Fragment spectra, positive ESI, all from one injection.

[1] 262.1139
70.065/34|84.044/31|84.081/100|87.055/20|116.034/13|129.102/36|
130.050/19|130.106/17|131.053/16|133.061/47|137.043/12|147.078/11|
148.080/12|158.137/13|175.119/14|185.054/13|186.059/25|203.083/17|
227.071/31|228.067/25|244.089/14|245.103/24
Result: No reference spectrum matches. No confident formula. Low-mass fragments fit 87.055 C3H7N2O+. Observed at 0.6 min. Energy setting: 32.

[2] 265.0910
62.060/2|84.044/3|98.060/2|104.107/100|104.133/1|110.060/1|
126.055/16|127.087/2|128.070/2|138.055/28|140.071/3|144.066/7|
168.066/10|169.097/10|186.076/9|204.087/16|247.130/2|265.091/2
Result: The ion is C9H14N4NaO4+. This ion alone may not settle the call. Observed at 0.6 min. Energy setting: 32.

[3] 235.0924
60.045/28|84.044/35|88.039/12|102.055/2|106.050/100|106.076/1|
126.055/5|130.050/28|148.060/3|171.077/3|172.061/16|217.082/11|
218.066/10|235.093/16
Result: [M+H]+ of C8H14N2O6, probably NC(CCC(=O)NC(CO)C(=O)O)C(=O)O. Confidence 0.77. Observed at 0.7 min. Energy setting: 32.
Structure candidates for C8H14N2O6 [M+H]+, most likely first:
0.77 NC(CCC(=O)NC(CO)C(=O)O)C(=O)O
0.23 something else
Annotated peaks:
60.045 C2H6NO+
84.044 C4H6NO+
88.039 C3H6NO2+
106.050 C3H8NO3+
126.055 C6H8NO2+
130.050 C5H8NO3+ (piece *C(=O)CCC(N)C(=O)O)
172.061 C7H10NO4+ (loss of CH5NO2)
217.082 C8H13N2O5+ (loss of H2O)
218.066 C8H12NO6+ (loss of NH3)
235.093 precursor

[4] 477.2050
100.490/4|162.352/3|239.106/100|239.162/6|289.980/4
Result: [2M+H]+ of C8H18N2O4S, probably 4-(2-Hydroxyethyl)-1-piperazineethanesulfonic acid, O=S(=O)(O)CCN1CCN(CCO)CC1. This ion alone may not settle the call. Confidence 0.88. Observed at 0.6 min. Energy setting: 32.

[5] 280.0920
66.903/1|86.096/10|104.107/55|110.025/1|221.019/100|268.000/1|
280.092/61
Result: [M+Na]+ of C8H20NO6P, probably Glycero-3-phosphocholine, C[N+](C)(C)CCOP(=O)([O-])OCC(O)CO. Class: Glycerophospholipids. Confidence 0.80. Observed at 0.7 min. Energy setting: 32.
Structure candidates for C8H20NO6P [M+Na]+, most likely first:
0.80 Glycero-3-phosphocholine, C[N+](C)(C)CCOP(=O)([O-])OCC(O)CO
0.20 something else
Annotated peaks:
86.096 C5H12N+
104.107 C5H14NO+ choline
221.019 C5H11NaO6P+ (piece *CCOP(=O)([O-])OCC(O)CO)
280.092 precursor

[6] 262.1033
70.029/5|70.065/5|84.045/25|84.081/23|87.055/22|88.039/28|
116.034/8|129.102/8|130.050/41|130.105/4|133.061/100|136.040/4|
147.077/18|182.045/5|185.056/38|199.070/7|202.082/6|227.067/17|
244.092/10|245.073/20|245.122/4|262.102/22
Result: Tentatively NC(=O)CCC(NC(=O)CC(N)C(=O)O)C(=O)O or a related isomer (C9H15N3O6, [M+H]+). Confidence 0.50. Observed at 0.7 min. Energy setting: 32.
Structure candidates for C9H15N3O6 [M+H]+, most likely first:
0.27 NC(=O)CCC(NC(=O)CC(N)C(=O)O)C(=O)O
0.12 aspartylglutamine, NC(=O)CCC(NC(=O)C(N)CC(=O)O)C(=O)O
0.06 gamma-Glutamylasparagine, NC(=O)CC(NC(=O)CCC(N)C(=O)O)C(=O)O
0.55 something else
Annotated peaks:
70.029 C3H4NO+
70.065 C4H8N+
84.045 C4H6NO+
84.081 C5H10N+
87.055 C3H7N2O+
88.039 C3H6NO2+
116.034 C4H6NO3+
129.102 C6H13N2O+
130.050 C5H8NO3+
133.061 C4H9N2O3+
136.040 C7H6NO2+
147.077 C5H11N2O3+
182.045 C8H8NO4+ (loss of CH8N2O2)
185.056 C7H9N2O4+ (loss of C2H7NO2)
202.082 C7H12N3O4+ (loss of C2H4O2)
227.067 C9H11N2O5+ (loss of H2O + NH3)
262.102 precursor

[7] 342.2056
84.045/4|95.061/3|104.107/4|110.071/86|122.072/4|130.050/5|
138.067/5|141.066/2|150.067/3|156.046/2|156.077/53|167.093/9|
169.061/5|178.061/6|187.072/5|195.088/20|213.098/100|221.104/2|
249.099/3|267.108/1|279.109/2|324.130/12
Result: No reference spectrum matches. No confident formula. Low-mass fragments fit 167.093 C7H11N4O+, 130.050 C5H8NO3+, 110.071 C5H8N3+. Observed at 0.6 min. Energy setting: 32.

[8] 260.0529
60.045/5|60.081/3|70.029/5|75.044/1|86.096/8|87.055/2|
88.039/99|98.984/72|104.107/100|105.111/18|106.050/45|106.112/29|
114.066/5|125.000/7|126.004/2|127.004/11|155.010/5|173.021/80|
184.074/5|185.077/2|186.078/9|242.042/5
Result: [M+H]+ of C6H14NO8P, probably glycero-3-phosphoserine, NC(COP(=O)(O)OCC(O)CO)C(=O)O. Confidence 0.74. The spectrum may be mixed. Observed at 0.7 min. Energy setting: 32.
Structure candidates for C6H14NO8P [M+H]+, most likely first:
0.74 glycero-3-phosphoserine, NC(COP(=O)(O)OCC(O)CO)C(=O)O
0.05 NC(COP(=O)(O)OC(CO)CO)C(=O)O
0.21 something else
Annotated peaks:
60.045 C2H6NO+
70.029 C3H4NO+
86.096 C5H12N+
88.039 C3H6NO2+
98.984 H4O4P+
104.107 C5H14NO+
106.050 C3H8NO3+
125.000 C2H6O4P+
155.010 C3H8O5P+
173.021 C3H10O6P+ (loss of C3H5NO2)
242.042 C6H13NO7P+ (loss of H2O)

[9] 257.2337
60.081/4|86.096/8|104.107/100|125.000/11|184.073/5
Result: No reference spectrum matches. Tentative formulas, best first: C13H29N4O+, score 0.49. Low-mass fragments fit 104.107 C5H14NO+, 86.096 C5H12N+. Observed at 0.6 min. Energy setting: 32.

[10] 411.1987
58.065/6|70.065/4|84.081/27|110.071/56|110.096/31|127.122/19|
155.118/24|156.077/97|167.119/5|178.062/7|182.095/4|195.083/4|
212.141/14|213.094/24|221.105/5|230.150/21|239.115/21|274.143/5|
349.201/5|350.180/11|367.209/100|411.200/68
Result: Tentative composition C17H27N6O6+. Confidence 0.60. Observed at 0.7 min. Energy setting: 32.
Annotated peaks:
58.065 C3H8N+
70.065 C4H8N+
84.081 C5H10N+
110.071 C5H8N3+
110.096 C7H12N+
127.122 C7H15N2+
155.118 C8H15N2O+
156.077 C6H10N3O2+
167.119 C9H15N2O+
178.062 C8H8N3O2+
230.150 C10H20N3O3+
239.115 C10H15N4O3+
367.209 C16H27N6O4+ (loss of CO2)
411.200 precursor

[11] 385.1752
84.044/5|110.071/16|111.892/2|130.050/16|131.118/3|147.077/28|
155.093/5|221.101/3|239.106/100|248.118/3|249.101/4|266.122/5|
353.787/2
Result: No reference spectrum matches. Tentative formulas, best first: C15H26N6O4P+, score 0.14. Low-mass fragments fit 155.093 C6H11N4O+, 147.077 C5H11N2O3+, 130.050 C5H8NO3+, 110.071 C5H8N3+, 84.044 C4H6NO+. Observed at 0.6 min. Energy setting: 32.

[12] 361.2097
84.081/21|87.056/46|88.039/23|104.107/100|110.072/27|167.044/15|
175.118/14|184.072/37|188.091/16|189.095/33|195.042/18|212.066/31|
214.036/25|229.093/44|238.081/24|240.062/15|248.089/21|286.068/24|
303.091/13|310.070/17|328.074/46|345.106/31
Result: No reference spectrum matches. No confident formula. Low-mass fragments fit 104.107 C5H14NO+, 88.039 C3H6NO2+, 87.056 C3H7N2O+, 84.081 C5H10N+. Observed at 0.7 min. Energy setting: 32.

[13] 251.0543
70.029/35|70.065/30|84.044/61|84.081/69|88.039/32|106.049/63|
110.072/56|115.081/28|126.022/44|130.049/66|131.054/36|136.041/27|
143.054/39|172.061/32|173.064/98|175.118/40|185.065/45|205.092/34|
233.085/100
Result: The ion is C8H12KN4O3+. This ion alone may not settle the call. Observed at 0.6 min. Energy setting: 32.

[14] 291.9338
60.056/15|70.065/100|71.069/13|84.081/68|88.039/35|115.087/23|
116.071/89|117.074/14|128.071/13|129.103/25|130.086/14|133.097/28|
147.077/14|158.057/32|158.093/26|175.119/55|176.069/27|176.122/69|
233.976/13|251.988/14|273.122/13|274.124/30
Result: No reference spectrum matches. No confident formula. Low-mass fragments fit 88.039 C3H6NO2+, 84.081 C5H10N+, 70.065 C4H8N+. Observed at 0.6 min. Energy setting: 32.

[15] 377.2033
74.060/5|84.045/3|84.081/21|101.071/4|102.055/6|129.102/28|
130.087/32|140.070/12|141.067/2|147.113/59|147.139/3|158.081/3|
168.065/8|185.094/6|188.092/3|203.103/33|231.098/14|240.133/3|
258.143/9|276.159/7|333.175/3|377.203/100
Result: Tentatively TEK, CC(O)C(N)C(=O)NC(CCC(=O)O)C(=O)NC(CCCCN)C(=O)O or a related isomer (C15H28N4O7, [M+H]+). Class: Polypeptides. Confidence 0.52. Observed at 0.6 min. Energy setting: 32.
Structure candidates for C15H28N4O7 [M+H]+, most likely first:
0.29 TEK, CC(O)C(N)C(=O)NC(CCC(=O)O)C(=O)NC(CCCCN)C(=O)O
0.71 something else
Annotated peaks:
74.060 C3H8NO+
84.045 C4H6NO+
84.081 C5H10N+
101.071 C4H9N2O+
102.055 C4H8NO2+
129.102 C6H13N2O+
130.087 C6H12NO2+
140.070 C7H10NO2+
147.113 C6H15N2O2+
158.081 C7H12NO3+
168.065 C8H10NO3+
188.092 C8H14NO4+
203.103 C8H15N2O4+
231.098 C9H15N2O5+
377.203 precursor

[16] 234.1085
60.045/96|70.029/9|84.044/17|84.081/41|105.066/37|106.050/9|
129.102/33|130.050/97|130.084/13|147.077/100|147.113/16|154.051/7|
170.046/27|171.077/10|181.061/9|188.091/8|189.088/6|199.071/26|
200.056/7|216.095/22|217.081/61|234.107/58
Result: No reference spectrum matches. No confident formula. Precursor loses NH3 to 217.081, H2O + NH3 to 199.071, C5H7NO3 to 105.066. Low-mass fragments fit 171.077 C7H11N2O3+, 147.113 C6H15N2O2+, 130.050 C5H8NO3+, 129.102 C6H13N2O+, 106.050 C3H8NO3+, 105.066 C3H9N2O2+, 84.081 C5H10N+, 84.044 C4H6NO+, 70.029 C3H4NO+, 60.045 C2H6NO+. Observed at 0.6 min. Energy setting: 32.

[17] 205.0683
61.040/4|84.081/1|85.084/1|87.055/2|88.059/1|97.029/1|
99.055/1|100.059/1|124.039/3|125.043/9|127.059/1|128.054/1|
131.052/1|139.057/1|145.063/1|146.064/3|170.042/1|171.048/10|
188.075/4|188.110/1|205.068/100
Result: The ion is C6H14NaO6+. This ion alone may not settle the call. Observed at 0.7 min. Energy setting: 32.

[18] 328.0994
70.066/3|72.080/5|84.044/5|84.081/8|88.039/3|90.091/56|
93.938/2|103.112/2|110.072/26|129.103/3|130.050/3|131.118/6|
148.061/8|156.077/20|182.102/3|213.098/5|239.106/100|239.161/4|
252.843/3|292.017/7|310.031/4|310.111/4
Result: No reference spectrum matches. No confident formula. Low-mass fragments fit 110.072 C5H8N3+, 90.091 C4H12NO+, 84.081 C5H10N+, 84.044 C4H6NO+, 72.080 C4H10N+. Observed at 0.6 min. Energy setting: 32.

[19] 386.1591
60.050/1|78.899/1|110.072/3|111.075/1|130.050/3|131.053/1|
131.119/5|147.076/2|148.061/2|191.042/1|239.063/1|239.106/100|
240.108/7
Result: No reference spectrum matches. Tentative formulas, best first: C13H28N3O8S+, score 0.14. Observed at 0.6 min. Energy setting: 32.

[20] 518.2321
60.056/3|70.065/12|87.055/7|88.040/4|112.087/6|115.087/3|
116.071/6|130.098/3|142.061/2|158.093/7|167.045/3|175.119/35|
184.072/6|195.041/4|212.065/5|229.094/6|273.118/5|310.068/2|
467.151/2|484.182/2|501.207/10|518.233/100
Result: Tentative composition C18H40N5O8S2+. This ion alone may not settle the call. Confidence 0.56. Observed at 0.7 min. Energy setting: 32.
Annotated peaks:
70.065 C4H8N+
87.055 C3H7N2O+
88.040 C3H6NO2+
112.087 C5H10N3+
115.087 C5H11N2O+
116.071 C5H10NO2+
130.098 C5H12N3O+
142.061 C5H8N3O2+
158.093 C6H12N3O2+
167.045 C7H7N2O3+
175.119 C6H15N4O2+
184.072 C7H10N3O3+
195.041 C8H7N2O4+
229.094 C8H13N4O4+
273.118 C16H19NOS+•
501.207 C18H37N4O8S2+ (loss of NH3)
518.233 precursor

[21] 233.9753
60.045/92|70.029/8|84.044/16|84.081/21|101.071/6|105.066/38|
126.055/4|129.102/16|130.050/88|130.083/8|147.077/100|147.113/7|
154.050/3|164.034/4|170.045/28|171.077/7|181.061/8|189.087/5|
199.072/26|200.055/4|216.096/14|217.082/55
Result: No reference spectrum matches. No confident formula. Observed at 0.6 min. Energy setting: 32.

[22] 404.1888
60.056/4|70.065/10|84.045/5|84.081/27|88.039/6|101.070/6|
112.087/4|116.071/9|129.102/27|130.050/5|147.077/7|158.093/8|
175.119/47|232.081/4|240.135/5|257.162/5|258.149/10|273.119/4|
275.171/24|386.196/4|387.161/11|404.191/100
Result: Tentatively Asn-Asp-Arg, NC(=O)CC(N)C(=O)NC(CC(=O)O)C(=O)NC(CCCN=C(N)N)C(=O)O or a related isomer (C14H25N7O7, [M+H]+). This scan alone may not settle the call. Confidence 0.51. The spectrum may be mixed. Observed at 0.7 min. Energy setting: 32.
Structure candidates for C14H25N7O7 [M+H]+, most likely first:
0.37 Asn-Asp-Arg, NC(=O)CC(N)C(=O)NC(CC(=O)O)C(=O)NC(CCCN=C(N)N)C(=O)O
0.63 something else
Annotated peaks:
70.065 C4H8N+
84.045 C4H6NO+
84.081 C5H10N+
88.039 C3H6NO2+
101.070 C4H9N2O+
112.087 C5H10N3+
116.071 C5H10NO2+
129.102 C6H13N2O+
130.050 C5H8NO3+
147.077 C5H11N2O3+
158.093 C6H12N3O2+
175.119 C6H15N4O2+
240.135 C11H18N3O3+
257.162 C11H21N4O3+
273.119 C10H17N4O5+
275.171 C11H23N4O4+
387.161 C14H23N6O7+ (loss of NH3)
404.191 precursor

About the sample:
Organism or sample type: Homo sapiens
MS platform: Thermo Q Exactive HF-X Orbitrap
Birth outcome: Not-live birth
Material: seminal plasma
Clinical group: low semen quality
Run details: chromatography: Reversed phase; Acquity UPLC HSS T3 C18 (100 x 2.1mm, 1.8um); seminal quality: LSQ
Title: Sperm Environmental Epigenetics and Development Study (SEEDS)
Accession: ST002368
